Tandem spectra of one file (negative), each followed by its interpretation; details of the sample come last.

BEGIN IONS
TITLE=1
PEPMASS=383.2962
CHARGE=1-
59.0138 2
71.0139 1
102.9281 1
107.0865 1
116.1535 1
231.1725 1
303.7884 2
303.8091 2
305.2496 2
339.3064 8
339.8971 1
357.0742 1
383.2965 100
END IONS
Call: Losses from the precursor: CO2 to 339.3064, C6H6 to 305.2496. Fragment formulas: 339.3064 C25H39-, 305.2496 C20H33O2-, 59.0138 C2H3O2-. Ion formula probably C26H39O2-. Estimated probability 0.76. Eluted at 647 s. Energy setting: 40.

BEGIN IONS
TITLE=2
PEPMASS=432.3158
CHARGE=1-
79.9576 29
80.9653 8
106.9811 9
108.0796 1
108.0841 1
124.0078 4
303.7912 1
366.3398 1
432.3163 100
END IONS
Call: Fragments: 124.0078 C2H6NO3S-, 106.9811 C2H3O3S-, 80.9653 HO3S-. [M-H]- of C23H47NO4S; a weak lead is N-heneicosanoyl taurine, CCCCCCCCCCCCCCCCCCCCC(=O)NCCS(=O)(=O)O or something close to it. Estimated probability 0.66. Eluted at 650 s. Energy setting: 40.
Structure candidates for C23H47NO4S [M-H]-, most likely first: N-heneicosanoyl taurine, CCCCCCCCCCCCCCCCCCCCC(=O)NCCS(=O)(=O)O: 0.66 | something else: 0.34

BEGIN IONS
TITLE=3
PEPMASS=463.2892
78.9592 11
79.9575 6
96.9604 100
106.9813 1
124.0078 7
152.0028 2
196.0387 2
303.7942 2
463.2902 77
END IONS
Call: Ion formula probably C27H43O4S-. Likely class: Steroids and steroid derivatives. Estimated probability 0.60. Eluted at 651 s. Energy setting: 40.
Structure candidates for C27H44O4S [M-H]-, most likely first: cholesta-5,7-dien-3beta-ol 3-sulfate, CC(C)CCCC(C)C1CCC2C3=CC=C4CC(OS(=O)(=O)O)CCC4(C)C3CCC21C: 0.18 | Vitamin D3 sulfoconjugate, C=C1CCC(OS(=O)(=O)O)CC1=CC=C1CCCC2(C)C1CCC2C(C)CCCC(C)C: 0.09 | something else: 0.73

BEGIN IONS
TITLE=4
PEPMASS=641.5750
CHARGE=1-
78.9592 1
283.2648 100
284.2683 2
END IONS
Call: Ion formula probably C39H77O6-. Estimated probability 0.84. Eluted at 651 s. Energy setting: 40.

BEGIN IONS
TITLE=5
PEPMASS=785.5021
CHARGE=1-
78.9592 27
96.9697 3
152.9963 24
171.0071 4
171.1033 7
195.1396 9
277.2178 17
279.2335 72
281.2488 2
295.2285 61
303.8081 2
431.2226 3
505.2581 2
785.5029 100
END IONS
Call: Ion formula probably C42H74O11P-. Eluted at 653 s. Energy setting: 40.

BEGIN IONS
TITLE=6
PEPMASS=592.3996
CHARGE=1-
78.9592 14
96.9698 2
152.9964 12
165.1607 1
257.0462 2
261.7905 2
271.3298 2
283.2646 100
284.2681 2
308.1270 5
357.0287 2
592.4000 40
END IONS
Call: Ion formula probably C30H59NO8P-. Estimated probability 0.84. Eluted at 654 s. Energy setting: 40.

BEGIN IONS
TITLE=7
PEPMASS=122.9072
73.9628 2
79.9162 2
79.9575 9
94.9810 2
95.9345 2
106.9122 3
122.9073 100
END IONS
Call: Reads as inorganic or metal-containing ion. Estimated probability 0.65. Eluted at 654 s. Energy setting: 40.

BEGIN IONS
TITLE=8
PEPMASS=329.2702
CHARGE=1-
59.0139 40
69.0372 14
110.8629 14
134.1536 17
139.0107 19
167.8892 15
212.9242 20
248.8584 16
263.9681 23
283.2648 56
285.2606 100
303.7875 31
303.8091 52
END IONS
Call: Losses from the precursor: CH2O2 to 283.2648. Peaks explained: 283.2648 C18H35O2-, 59.0139 C2H3O2-. Ion formula probably C19H37O4-. Eluted at 655 s. Energy setting: 40.

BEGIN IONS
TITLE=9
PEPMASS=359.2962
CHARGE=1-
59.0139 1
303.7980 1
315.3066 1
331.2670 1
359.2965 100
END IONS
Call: Losses from the precursor: CO2 to 315.3066. Tentatively the lipid FA 24:4 (C24H40O2, [M-H]-). Estimated probability 0.53. Eluted at 655 s. Energy setting: 40.

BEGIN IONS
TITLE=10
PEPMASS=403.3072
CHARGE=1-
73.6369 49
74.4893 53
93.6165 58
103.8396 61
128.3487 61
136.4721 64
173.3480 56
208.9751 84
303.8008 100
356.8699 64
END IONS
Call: Ion formula probably C22H43O6-. Much of the strong signal is not assigned to this ion. Eluted at 658 s. Energy setting: 40.

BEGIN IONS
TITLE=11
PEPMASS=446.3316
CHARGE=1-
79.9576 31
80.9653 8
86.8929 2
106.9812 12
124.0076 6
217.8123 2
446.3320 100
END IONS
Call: Assigned ions: 106.9812 C2H3O3S-, 80.9653 HO3S-. [M-H]- of C24H49NO4S; probably N-docosanoyltaurine, CCCCCCCCCCCCCCCCCCCCCC(=O)NCCS(=O)(=O)O or a near isomer. Likely class: Fatty Acyls. Estimated probability 0.73. Eluted at 671 s. Energy setting: 40.
Structure candidates for C24H49NO4S [M-H]-, most likely first: N-docosanoyltaurine, CCCCCCCCCCCCCCCCCCCCCC(=O)NCCS(=O)(=O)O: 0.73 | something else: 0.27

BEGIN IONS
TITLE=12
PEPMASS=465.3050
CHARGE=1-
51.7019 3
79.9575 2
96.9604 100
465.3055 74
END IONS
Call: [M-H]- of C27H46O4S; best candidate, uncertain: cholesterol sulfate, CC(C)CCCC(C)C1CCC2C3CC=C4CC(OS(=O)(=O)O)CCC4(C)C3CCC12C. Likely class: Steroids and steroid derivatives. Estimated probability 0.52. Eluted at 674 s. Energy setting: 40.
Structure candidates for C27H46O4S [M-H]-, most likely first: cholesterol sulfate, CC(C)CCCC(C)C1CCC2C3CC=C4CC(OS(=O)(=O)O)CCC4(C)C3CCC12C: 0.52 | something else: 0.48

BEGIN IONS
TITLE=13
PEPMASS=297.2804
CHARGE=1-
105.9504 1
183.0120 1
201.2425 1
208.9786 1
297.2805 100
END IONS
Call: Ion formula probably C19H37O2-. Eluted at 677 s. Energy setting: 40.

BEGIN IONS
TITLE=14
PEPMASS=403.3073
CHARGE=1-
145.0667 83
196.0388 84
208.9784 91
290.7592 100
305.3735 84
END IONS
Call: Ion formula probably C22H43O6-. Much of the strong signal is not assigned to this ion. Eluted at 677 s. Energy setting: 40.

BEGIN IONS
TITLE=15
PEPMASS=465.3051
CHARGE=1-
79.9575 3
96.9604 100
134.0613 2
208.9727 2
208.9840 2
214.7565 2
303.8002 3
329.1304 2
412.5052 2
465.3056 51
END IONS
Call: [M-H]- of C27H46O4S; a weak lead is cholesterol sulfate, CC(C)CCCC(C)C1CCC2C3CC=C4CC(OS(=O)(=O)O)CCC4(C)C3CCC12C or something close to it. Likely class: Steroids and steroid derivatives. Estimated probability 0.66. Eluted at 679 s. Energy setting: 40.
Structure candidates for C27H46O4S [M-H]-, most likely first: cholesterol sulfate, CC(C)CCCC(C)C1CCC2C3CC=C4CC(OS(=O)(=O)O)CCC4(C)C3CCC12C: 0.33 | CC(C)CCCC(C)C1CCC2C3CC=C4C(OS(=O)(=O)O)CCCC4(C)C3CCC12C: 0.05 | CC(CCC(C)(C)C)C1CCC2C3CC=C4CC(OS(=O)(=O)O)CCC4(C)C3CCC12C: 0.04 | CC(C)CCCC(C)C1CCC2C3CC=C4CCCC(OS(=O)(=O)O)C4(C)C3CCC12C: 0.03 | something else: 0.55

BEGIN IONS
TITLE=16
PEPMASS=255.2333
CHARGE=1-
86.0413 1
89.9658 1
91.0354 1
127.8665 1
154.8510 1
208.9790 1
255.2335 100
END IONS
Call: The ion is C16H31O2-. This scan alone may not settle the call. Eluted at 683 s. Energy setting: 40.

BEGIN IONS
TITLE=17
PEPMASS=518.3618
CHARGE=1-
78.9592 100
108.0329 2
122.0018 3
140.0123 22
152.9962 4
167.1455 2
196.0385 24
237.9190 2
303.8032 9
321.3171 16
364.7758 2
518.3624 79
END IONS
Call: Tentatively the lipid LPE O-22:2 (C27H54NO6P, [M-H]-). Estimated probability 0.67. Eluted at 688 s. Energy setting: 40.

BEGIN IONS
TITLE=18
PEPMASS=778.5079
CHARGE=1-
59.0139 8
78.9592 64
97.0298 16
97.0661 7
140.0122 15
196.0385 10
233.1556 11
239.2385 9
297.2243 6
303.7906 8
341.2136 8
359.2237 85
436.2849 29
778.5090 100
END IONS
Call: Ion C43H73NO9P-, likely [M-H]- of C43H74NO9P; structure open. Likely class: Glycerophospholipids. Estimated probability 0.97. Eluted at 688 s. Energy setting: 40.

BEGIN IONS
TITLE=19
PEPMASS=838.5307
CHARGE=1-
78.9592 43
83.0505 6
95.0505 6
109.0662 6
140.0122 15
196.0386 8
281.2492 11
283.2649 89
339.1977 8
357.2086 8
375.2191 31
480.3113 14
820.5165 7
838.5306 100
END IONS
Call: No confident formula. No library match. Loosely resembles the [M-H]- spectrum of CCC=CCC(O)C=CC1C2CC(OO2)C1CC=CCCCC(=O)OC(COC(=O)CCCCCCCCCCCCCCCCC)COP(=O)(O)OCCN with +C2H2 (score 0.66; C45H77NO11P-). Eluted at 688 s. Energy setting: 40.

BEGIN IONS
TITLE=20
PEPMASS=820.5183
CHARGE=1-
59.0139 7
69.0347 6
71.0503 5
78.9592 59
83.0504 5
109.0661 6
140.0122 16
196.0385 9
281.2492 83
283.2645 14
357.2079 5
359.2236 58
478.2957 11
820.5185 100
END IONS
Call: Probably PE 40:7;O2, C45H76NO10P, as [M-H]-. Estimated probability 0.75. Eluted at 690 s. Energy setting: 40.

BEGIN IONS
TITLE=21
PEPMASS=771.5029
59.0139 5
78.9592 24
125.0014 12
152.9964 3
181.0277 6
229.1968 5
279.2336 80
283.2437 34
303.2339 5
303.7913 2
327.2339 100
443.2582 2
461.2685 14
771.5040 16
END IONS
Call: Assigned ions: 283.2437 C21H31-, 279.2336 C18H31O2-, 181.0277 C5H10O5P-, 125.0014 C2H6O4P-, 78.9592 O3P-, 59.0139 C2H3O2-. Ion C45H72O8P-, likely [M-H]- of C45H73O8P; structure open. Likely class: Glycerophospholipids. Estimated probability 0.98. Eluted at 691 s. Energy setting: 40.
Structure candidates for C45H73O8P [M-H]-, most likely first: CCC=CCC=CCC=CCC=CCC=CCC=CCCC(=O)OC(COC(=O)CCCCCCCC=CCC=CCCCCC)COP(=O)(O)OCC: 0.30 | CCC=CCC=CCC=CCC=CCC=CCC=CCCC(=O)OCC(COP(=O)(O)OCC)OC(=O)CCCCCCCC=CCC=CCCCCC (in silico): 0.06 | something else: 0.64

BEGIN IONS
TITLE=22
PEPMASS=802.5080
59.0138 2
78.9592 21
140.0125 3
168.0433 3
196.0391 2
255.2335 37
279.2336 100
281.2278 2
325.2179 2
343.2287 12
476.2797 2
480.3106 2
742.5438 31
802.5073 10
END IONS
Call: Ion C45H73NO9P-, likely [M-H]- of C45H74NO9P; structure open. Estimated probability 0.77. The spectrum may be mixed. Eluted at 691 s. Energy setting: 40.

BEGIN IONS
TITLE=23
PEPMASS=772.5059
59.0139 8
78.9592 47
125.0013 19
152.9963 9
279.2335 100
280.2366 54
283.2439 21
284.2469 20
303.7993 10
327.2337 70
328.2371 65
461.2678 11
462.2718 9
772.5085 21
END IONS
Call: [M-H]- of C45H73O8P; a weak lead is CCC=CCC=CCC=CCC=CCC=CCCCC(=O)OC(COC(=O)CCCCCCCCCC=CCC=CCC=CCC)COP(=O)(O)OCC or something close to it. What was isolated is the M+1 isotope of that ion. Estimated probability 0.52. Eluted at 692 s. Energy setting: 40.

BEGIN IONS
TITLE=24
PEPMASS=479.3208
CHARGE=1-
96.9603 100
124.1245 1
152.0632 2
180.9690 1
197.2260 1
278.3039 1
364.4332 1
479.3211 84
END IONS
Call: [M-H]- of C28H48O4S; a weak lead is CC(C)C(C)CCC(C)C1CCC2C3CC=C4CC(OS(=O)(=O)O)CCC4(C)C3CCC12C or something close to it. Estimated probability 0.60. Eluted at 693 s. Energy setting: 40.
Structure candidates for C28H48O4S [M-H]-, most likely first: CC(C)C(C)CCC(C)C1CCC2C3CC=C4CC(OS(=O)(=O)O)CCC4(C)C3CCC12C: 0.16 | C=C(CCC(C)C1CCC2C3CCC4CC(OS(=O)(=O)O)CCC4(C)C3CCC12C)C(C)C: 0.06 | something else: 0.78

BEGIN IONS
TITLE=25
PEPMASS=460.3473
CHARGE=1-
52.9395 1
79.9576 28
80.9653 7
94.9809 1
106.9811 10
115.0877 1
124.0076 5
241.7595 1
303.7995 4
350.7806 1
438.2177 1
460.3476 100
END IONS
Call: Main product ions: 124.0076 C2H6NO3S-, 106.9811 C2H3O3S-, 80.9653 HO3S-. Ion formula probably C25H50NO4S-. Estimated probability 0.66. Eluted at 694 s. Energy setting: 40.
Structure candidates for C25H51NO4S [M-H]-, most likely first: 2-(tricosanoylamino)ethanesulfonic acid, CCCCCCCCCCCCCCCCCCCCCCC(=O)NCCS(=O)(=O)O: 0.42 | something else: 0.58

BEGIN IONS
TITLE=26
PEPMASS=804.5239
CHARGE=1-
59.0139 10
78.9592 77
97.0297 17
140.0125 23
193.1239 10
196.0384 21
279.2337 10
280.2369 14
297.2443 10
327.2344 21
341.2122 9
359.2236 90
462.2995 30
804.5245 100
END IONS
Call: Probably PE O-40:8;O2, C45H76NO9P, as [M-H]-. Estimated probability 0.76. Eluted at 700 s. Energy setting: 40.

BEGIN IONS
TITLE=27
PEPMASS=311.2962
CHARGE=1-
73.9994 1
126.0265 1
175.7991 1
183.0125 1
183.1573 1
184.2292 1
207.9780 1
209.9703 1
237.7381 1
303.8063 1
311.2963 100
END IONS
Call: Ion formula probably C20H39O2-. Eluted at 704 s. Energy setting: 40.

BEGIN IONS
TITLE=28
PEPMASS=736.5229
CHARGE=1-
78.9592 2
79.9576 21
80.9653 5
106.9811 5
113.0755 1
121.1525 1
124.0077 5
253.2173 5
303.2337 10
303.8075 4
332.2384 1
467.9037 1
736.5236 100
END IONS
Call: Tentative formulas, best first: C42H76NO5P2-, score 0.20. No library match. Eluted at 709 s. Energy setting: 40.

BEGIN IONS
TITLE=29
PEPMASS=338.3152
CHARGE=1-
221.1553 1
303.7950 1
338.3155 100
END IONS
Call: Ion formula probably C22H41O2-. What was isolated is the M+1 isotope of that ion. Eluted at 709 s. Energy setting: 40.

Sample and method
Organism: Homo sapiens
MS platform: Thermo Q Exactive HF-X Orbitrap
Run details: treatment: beta-glucan plus physiologic carbon sources; method: reversed phase C18, negative mode; material: monocytes (cultured cells); chromatography: Reversed phase; ACQUITY UPLC BEH C18 (100 x 2.1mm,1.7um); sample source: Cultured cells
Study: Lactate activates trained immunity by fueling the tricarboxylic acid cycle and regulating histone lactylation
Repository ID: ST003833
